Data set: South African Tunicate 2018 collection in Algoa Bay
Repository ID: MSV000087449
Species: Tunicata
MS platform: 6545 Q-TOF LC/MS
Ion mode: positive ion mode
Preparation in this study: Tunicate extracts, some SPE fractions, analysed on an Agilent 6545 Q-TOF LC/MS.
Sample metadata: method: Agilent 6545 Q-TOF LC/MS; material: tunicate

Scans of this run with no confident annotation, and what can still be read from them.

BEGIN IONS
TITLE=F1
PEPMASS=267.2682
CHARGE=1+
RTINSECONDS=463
55.054 43 C4H7+
56.057 17
57.070 100 C4H9+
58.065 30
67.054 52 C5H7+
68.057 6
71.086 13 C5H11+ loss of C13H24O
81.070 5 C6H9+ loss of C12H26O
93.069 16 C7H9+ loss of C11H26O
95.084 21
118.064 7
148.059 7
167.085 14
167.114 7
183.116 21
END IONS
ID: The ion is C18H35O+. This scan alone may not settle the call. (p = 0.98).
Structure candidates, most likely first: stearic acid, CCCCCCCCCCCCCCCCCC(=O)O as [M+H-H2O]+ (0.06) | octadecenal, CCCCCCCCC=CCCCCCCCC=O as [M+H]+ (0.04) | something else (0.90)

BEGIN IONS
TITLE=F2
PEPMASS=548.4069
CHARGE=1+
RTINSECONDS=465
56.049 8 C3H6N+
62.060 58 C2H8NO+
70.064 8 C4H8N+
71.083 13
74.059 9 C3H8NO+
75.044 6 C3H7O2+
76.046 6
85.100 13
111.116 13 C8H15+
155.010 8 C3H8O5P+
376.392 56 C26H50N+ loss of C3H9O6P
377.397 6
378.400 10
391.393 10 C27H51O+ loss of C2H8NO5P
394.404 44 C26H52NO+ loss of C3H7O5P
395.405 16
474.373 5
507.381 18 C27H56O6P+ loss of C2H3N
508.383 12
530.398 20 C29H57NO5P+ loss of H2O
531.397 23
548.407 100 C29H59NO6P+ (precursor)
END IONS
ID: A weak lead: LPE 24:0, C29H60NO7P, [M+H-H2O]+. (p = 0.58)

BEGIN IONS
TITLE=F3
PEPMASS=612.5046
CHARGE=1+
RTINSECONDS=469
55.054 21 C4H7+
57.070 100 C4H9+
67.054 20 C5H7+
69.071 12 C5H9+
71.087 54
73.065 12 C4H9O+
79.053 13 C6H7+
81.071 5 C6H9+
83.085 7 C6H11+
87.044 5 C4H7O2+
89.059 50
90.064 7
97.100 8
101.096 6 C6H13O+
119.095 10
145.098 6
175.146 5
227.200 11 C14H27O2+
233.177 5
283.263 4 C18H35O2+
END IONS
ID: Tentatively CCCCCCCCCCCCCCCCOCCOCCOCCOCCOCCOCCOCCOCCO or a related isomer (C32H66O9, [M+NH4]+). Likely class: Organooxygen compounds. (p = 0.52).
Structure candidates for C32H66O9 [M+NH4]+, most likely first: CCCCCCCCCCCCOCC(C)OCC(C)OCC(C)OCC(C)OCCOCCOCCOCCO (0.18) | CCCCCCCCCCCCCCCCOCCOCCOCCOCCOCCOCCOCCOCCO (0.13) | something else (0.69)

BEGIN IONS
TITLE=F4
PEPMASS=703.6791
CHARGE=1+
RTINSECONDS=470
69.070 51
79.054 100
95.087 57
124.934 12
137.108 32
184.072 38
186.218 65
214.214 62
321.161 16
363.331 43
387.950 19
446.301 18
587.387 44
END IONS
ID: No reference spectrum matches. Formula: undetermined. Low-mass fragments fit 79.054 C6H7+, 69.070 C5H9+.

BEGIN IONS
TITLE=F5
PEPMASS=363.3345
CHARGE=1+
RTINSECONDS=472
57.070 100 C4H9+
90.974 20
127.075 33
END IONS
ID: C21H44N2NaO+; most likely C21H44N2O as [M+Na]+. No structure assigned. Another ion of the same compound would help confirm this. (p = 0.80)

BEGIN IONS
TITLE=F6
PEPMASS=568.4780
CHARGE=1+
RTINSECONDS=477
57.071 43 C4H9+
71.085 20 C5H11+
83.085 16 C6H11+
85.101 18 C6H13+
86.105 16
89.059 100
101.095 20 C6H13O+
113.058 11
117.092 15
133.086 38
135.092 12
145.123 56 C8H17O2+
161.114 12
162.117 12
169.196 17
177.112 17
178.116 19
189.148 13 C10H21O3+
265.166 17 C12H25O6+
301.270 10
383.261 13
568.479 94 C30H66NO8+ (precursor)
END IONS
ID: Tentatively CCCCCCCCCCCCOCCOCCOCCOCCOCCOCCOCCOCCCC or a related isomer (C30H62O8, [M+NH4]+). Likely class: Organooxygen compounds. (p = 0.56).
Structure candidates for C30H62O8 [M+NH4]+, most likely first: CCCCCCCCCCCCOCCOCCOCCOCCOCCOCCOCCOCCCC (0.56) | something else (0.44)

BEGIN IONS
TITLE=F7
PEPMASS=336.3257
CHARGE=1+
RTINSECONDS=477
57.070 52 C4H9+
67.054 23 C5H7+
69.070 100 C5H9+
71.050 16
81.069 100 C6H9+
83.086 71 C6H11+
86.060 15 C4H8NO+
95.085 69 C7H11+
97.100 32
109.100 82
111.116 28 C8H15+
114.091 33 C6H12NO+
121.101 31 C9H13+
123.116 43
128.106 20
128.145 14
135.116 13
137.132 34 C10H17+ loss of C12H25NO
138.102 15
189.163 20
209.191 13 C14H25O+ loss of C8H17N
319.298 39 C22H39O+ loss of NH3
END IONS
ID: The ion is C22H42NO+. (p = 0.97)

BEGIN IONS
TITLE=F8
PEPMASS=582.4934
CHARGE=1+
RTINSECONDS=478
57.068 24
71.086 73 C5H11+
73.065 37 C4H9O+
89.060 100
97.100 52
99.117 15 C7H15+
111.116 35
117.092 33 C6H13O2+
125.132 16 C9H17+
183.210 21 C13H27+
184.075 15
221.140 30
227.234 35
239.200 29 C15H27O2+
271.267 15
315.292 40 C22H37N+•
421.356 78
422.359 27
456.143 18
493.416 32
565.464 32 C31H65O8+ loss of NH3
566.470 19
END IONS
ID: Tentative composition C31H68NO8+. (p = 0.58)

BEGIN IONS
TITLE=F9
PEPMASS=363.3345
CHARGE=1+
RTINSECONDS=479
59.049 24 C3H7O+
59.077 9
71.085 31 C5H11+
73.065 36 C4H9O+
231.106 9
265.252 3 C18H33O+ loss of C3H11N2Na
283.157 29
283.859 11
337.215 12
348.138 7
363.335 100 C21H44N2NaO+ (precursor)
END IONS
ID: Tentatively 1-dodecyl-3-octylurea, CCCCCCCCCCCCNC(=O)NCCCCCCCC or a related isomer (C21H44N2O, [M+Na]+). Another ion of the same compound would help confirm this. (p = 0.50)

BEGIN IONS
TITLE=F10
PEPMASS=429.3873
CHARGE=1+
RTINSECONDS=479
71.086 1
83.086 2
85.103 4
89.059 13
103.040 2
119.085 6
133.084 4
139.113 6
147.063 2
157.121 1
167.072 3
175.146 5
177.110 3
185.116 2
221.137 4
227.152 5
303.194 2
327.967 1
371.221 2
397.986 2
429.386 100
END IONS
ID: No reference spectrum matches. Formula: undetermined. Low-mass fragments fit 119.085 C9H11+, 89.059 C4H9O2+, 83.086 C6H11+, 71.086 C5H11+. Often a marker: 89.059 (polyethylene glycol unit); isomers are possible.

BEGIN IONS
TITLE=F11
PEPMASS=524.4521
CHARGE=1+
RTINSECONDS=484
55.054 16 C4H7+
57.070 100 C4H9+
58.073 4
59.049 8 C3H7O+
71.086 47 C5H11+
73.064 8 C4H9O+
83.085 6 C6H11+
85.100 15 C6H13+
87.044 6 C4H7O2+
89.059 90
90.062 4
101.096 12 C6H13O+
111.116 6 C8H15+
117.091 5 C6H13O2+
END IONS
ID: Tentatively CCCCCCCCCCCCOCCOCCOCCOCCOCCOCCOCCCC or a related isomer (C28H58O7, [M+NH4]+). (p = 0.51).
Structure candidates for C28H58O7 [M+NH4]+, most likely first: CCCCCCCCCCCCOCCOCCOCCOCCOCCOCCOCCCC (0.51) | CCCCCCCCCCCCCCCCOCCOCCOCCOCCOCCOCCO (0.04) | something else (0.45)

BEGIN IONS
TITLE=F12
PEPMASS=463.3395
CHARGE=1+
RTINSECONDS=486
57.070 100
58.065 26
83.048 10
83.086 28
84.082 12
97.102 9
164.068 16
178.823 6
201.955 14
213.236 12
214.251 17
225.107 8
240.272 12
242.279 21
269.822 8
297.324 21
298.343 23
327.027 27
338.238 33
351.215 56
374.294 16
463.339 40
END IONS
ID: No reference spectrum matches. Formula: undetermined. Low-mass fragments fit 97.102 C7H13+, 83.086 C6H11+, 58.065 C3H8N+, 57.070 C4H9+.

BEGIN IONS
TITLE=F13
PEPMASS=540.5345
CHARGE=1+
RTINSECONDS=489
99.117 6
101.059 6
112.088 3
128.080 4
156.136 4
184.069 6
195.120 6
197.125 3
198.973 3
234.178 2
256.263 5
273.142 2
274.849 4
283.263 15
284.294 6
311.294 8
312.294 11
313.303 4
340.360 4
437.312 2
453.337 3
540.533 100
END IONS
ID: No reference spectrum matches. Formula: undetermined. Low-mass fragments fit 99.117 C7H15+.

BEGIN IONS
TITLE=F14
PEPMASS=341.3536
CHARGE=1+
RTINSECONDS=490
55.054 2 C4H7+
57.070 25 C4H9+
71.085 18 C5H11+
72.090 3
74.096 45 C4H12N+
85.101 5 C6H13+
88.075 2 C4H10NO+
89.059 6
130.158 22 C8H20N+
158.189 2
160.193 3
186.223 5
187.225 2
196.131 2
229.227 2 C13H29N2O+ loss of C8H16
242.284 23 C16H36N+ loss of C5H9NO
243.286 4
283.263 2
341.352 100 C21H45N2O+ (precursor)
END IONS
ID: Tentative composition C21H45N2O+. (p = 0.75)

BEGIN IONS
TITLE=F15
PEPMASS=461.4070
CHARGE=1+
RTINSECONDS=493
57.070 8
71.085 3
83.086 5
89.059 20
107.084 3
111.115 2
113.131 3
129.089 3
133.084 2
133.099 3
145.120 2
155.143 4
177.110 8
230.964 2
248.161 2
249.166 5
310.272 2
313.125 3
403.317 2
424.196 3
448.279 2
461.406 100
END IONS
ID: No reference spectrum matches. Formula: undetermined. Low-mass fragments fit 89.059 C4H9O2+, 83.086 C6H11+, 71.085 C5H11+, 57.070 C4H9+. Often a marker: 89.059 (polyethylene glycol unit); isomers are possible.

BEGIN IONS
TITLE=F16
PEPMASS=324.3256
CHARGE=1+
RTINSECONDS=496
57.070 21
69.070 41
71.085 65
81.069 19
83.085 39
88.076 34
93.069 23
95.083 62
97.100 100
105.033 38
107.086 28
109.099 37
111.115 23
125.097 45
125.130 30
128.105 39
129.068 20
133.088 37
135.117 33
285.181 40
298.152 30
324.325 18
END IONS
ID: The ion is C21H42NO+.

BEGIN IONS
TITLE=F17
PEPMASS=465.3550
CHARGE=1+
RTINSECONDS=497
71.086 1 C5H11+
103.054 1 C8H7+
103.074 1
151.036 1 C6H8NaO3+
226.064 1
231.212 1 C17H27+
242.279 1
260.139 1
271.204 1
277.224 1
337.235 6 C18H34NaO4+ loss of C8H16O
338.241 2
353.228 1 C18H34NaO5+ loss of C8H16
354.232 1
365.261 2
373.340 1
465.354 100 C26H50NaO5+ (precursor)
END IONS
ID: C26H50NaO5+; most likely C26H50O5 as [M+Na]+. No structure assigned. Likely class: Fatty Acyls. Another ion of the same compound would help confirm this. (p = 0.89)

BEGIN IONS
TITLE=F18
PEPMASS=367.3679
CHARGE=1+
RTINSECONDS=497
57.069 12
71.085 7 C5H11+
83.086 9 C6H11+
99.106 4
129.147 7
133.084 12
156.073 7
156.174 100 C10H22N+
157.176 5
158.189 22 C10H24N+
170.963 6
184.201 4
186.220 12
197.059 6
215.254 5
257.192 9
282.124 6
287.201 7
311.167 4
350.339 5
367.368 33 C23H47N2O+ (precursor)
END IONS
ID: Tentative composition C23H47N2O+. (p = 0.89)

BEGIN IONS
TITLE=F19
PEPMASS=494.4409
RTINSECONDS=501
55.053 13 C4H7+
57.070 100 C4H9+
69.069 7
71.086 58 C5H11+
73.064 10
83.086 11 C6H11+
85.075 5
85.102 28 C6H13+
89.060 71
95.084 4
97.100 13 C7H13+
99.117 8 C7H15+
102.965 4
112.086 5
141.111 15
180.818 7
239.086 7
376.196 8
END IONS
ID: Tentatively CCCCCCCCCCCCCCCCCOCCOCCOCCOCCOCCO or a related isomer (C27H56O6, [M+NH4]+). Likely class: Organooxygen compounds. (p = 0.52).
Structure candidates for C27H56O6 [M+NH4]+, most likely first: CCCCCCCCCCCCCCCCCOCCOCCOCCOCCOCCO (0.08) | CCCCCCCCCCCCCCOCC(C)OCC(C)OCC(C)OCCOCCO (0.03) | something else (0.89)

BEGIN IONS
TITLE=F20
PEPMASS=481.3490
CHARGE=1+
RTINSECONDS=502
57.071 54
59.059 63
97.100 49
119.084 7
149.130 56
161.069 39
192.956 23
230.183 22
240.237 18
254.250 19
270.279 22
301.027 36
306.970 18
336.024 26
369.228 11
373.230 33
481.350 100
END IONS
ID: The ion is C26H50NaO6+. Another ion of the same compound would help confirm this. Much of the strong signal is not assigned to this ion.

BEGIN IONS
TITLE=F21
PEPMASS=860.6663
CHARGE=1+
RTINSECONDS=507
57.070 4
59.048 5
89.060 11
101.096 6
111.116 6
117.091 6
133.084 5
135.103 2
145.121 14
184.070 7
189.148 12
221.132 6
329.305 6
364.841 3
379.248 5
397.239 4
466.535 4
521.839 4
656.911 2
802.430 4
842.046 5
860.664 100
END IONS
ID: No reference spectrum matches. Formula: undetermined. Low-mass fragments fit 117.091 C6H13O2+, 89.060 C4H9O2+, 59.048 C3H7O+, 57.070 C4H9+. Often a marker: 89.060 (polyethylene glycol unit); isomers are possible.

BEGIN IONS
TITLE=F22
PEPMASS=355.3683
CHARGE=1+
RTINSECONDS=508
57.070 17 C4H9+
71.086 8 C5H11+
73.046 4
85.103 5
89.060 10
116.144 16 C7H18N+
117.147 4
130.157 7
133.085 5
141.125 8
144.174 8 C9H22N+
145.177 4
158.193 5
172.206 6 C11H26N+ loss of C11H21NO
186.221 14 C12H28N+ loss of C10H19NO
188.088 9
199.112 4
200.237 9 C13H30N+ loss of C9H17NO
214.253 15 C14H32N+ loss of C8H15NO
283.130 5
327.196 3
355.368 100 C22H47N2O+ (precursor)
END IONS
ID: Tentative composition C22H47N2O+. (p = 0.86)
